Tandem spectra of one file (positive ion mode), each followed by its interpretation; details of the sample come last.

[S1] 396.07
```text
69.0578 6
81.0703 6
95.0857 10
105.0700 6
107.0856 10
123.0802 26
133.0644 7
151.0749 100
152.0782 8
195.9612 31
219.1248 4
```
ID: Low-mass fragments fit 123.0802 C8H11O+, 107.0856 C8H11+, 105.0700 C8H9+, 95.0857 C7H11+. RT 2335 s.

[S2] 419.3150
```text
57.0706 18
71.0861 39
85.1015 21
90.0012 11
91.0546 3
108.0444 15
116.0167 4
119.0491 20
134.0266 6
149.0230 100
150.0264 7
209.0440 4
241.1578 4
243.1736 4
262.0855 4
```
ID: Low-mass fragments fit 108.0444 C6H6NO+, 85.1015 C6H13+. RT 2344 s.

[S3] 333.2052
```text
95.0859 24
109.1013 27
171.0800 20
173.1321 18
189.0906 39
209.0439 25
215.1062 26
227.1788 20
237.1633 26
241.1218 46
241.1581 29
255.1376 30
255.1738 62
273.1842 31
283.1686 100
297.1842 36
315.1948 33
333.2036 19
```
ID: Low-mass fragments fit 173.1321 C13H17+, 109.1013 C8H13+, 95.0859 C7H11+. RT 2343 s.

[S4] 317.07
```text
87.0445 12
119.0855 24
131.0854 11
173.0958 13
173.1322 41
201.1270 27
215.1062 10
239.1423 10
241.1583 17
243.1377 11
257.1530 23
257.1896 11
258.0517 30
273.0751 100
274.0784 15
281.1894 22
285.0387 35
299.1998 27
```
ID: Low-mass fragments fit 131.0854 C10H11+, 119.0855 C9H11+. RT 2339 s.

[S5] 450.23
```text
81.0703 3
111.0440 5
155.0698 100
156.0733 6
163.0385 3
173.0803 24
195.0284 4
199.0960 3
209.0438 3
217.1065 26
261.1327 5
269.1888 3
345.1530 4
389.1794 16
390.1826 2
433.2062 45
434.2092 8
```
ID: Low-mass fragments fit 173.0803 C8H13O4+, 155.0698 C8H11O3+. RT 2336 s.

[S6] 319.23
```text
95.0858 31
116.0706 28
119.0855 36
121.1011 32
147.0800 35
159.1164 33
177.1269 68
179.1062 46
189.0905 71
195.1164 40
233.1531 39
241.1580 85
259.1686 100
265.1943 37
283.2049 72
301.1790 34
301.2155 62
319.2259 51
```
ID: Low-mass fragments fit 119.0855 C9H11+, 116.0706 C5H10NO2+, 95.0858 C7H11+. RT 2334 s.

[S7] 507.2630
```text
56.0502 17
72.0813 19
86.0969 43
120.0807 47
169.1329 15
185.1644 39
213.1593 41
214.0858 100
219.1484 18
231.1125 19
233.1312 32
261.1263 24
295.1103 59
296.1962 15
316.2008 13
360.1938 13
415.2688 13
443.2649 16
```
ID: Low-mass fragments fit 169.1329 C9H17N2O+, 120.0807 C8H10N+. Possible markers: 120.0807 (phenylalanine immonium). RT 2335 s.

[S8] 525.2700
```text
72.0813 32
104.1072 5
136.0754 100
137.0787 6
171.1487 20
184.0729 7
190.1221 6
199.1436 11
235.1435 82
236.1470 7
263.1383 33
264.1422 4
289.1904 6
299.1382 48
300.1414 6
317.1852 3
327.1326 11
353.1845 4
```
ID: Low-mass fragments fit 171.1487 C9H19N2O+, 136.0754 C8H10NO+. Possible markers: 136.0754 (tyrosine immonium). RT 2340 s.

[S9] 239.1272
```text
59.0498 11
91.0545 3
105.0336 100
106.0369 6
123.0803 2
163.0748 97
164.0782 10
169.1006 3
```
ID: Not annotated. RT 2342 s.

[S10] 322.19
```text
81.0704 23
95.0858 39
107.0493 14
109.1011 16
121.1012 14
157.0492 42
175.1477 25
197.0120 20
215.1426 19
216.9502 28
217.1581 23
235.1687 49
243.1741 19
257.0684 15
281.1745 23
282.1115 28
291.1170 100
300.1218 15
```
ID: Low-mass fragments fit 109.1011 C8H13+, 107.0493 C7H7O+, 95.0858 C7H11+. RT 2346 s.

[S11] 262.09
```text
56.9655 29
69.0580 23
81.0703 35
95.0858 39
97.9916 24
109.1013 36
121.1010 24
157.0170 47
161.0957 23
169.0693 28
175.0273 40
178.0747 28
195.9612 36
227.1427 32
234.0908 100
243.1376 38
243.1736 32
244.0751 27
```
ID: Low-mass fragments fit 109.1013 C8H13+, 95.0858 C7H11+. RT 2339 s.

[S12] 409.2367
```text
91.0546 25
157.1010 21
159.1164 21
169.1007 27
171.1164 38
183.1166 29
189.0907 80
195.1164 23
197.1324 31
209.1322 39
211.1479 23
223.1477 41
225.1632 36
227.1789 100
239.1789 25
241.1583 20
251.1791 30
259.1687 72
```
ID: Low-mass fragments fit 171.1164 C13H15+, 169.1007 C13H13+, 159.1164 C12H15+, 157.1010 C12H13+, 91.0546 C7H7+. Possible markers: 91.0546 (benzyl or tropylium). RT 2347 s.

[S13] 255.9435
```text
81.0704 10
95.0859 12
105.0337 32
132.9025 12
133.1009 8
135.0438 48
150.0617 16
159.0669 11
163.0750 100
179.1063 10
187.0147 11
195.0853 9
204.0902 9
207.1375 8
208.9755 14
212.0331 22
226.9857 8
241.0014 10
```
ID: No annotation. RT 2333 s.

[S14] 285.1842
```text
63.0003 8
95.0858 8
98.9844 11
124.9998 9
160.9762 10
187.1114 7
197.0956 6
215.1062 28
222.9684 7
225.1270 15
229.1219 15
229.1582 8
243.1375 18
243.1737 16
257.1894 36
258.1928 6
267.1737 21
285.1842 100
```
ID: Low-mass fragments fit 95.0858 C7H11+. RT 2345 s.

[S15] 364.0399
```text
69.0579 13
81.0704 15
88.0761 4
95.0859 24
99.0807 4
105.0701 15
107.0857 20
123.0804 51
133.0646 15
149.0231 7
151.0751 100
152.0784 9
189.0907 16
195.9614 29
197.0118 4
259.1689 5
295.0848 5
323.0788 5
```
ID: Low-mass fragments fit 151.0751 C9H11O2+, 123.0804 C8H11O+, 107.0857 C8H11+, 105.0701 C8H9+, 95.0859 C7H11+. RT 2338 s.

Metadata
Sample origin: Aspergillus wentii
Acquired on: Q Exactive
Dataset: FAC-MS A terreus
MassIVE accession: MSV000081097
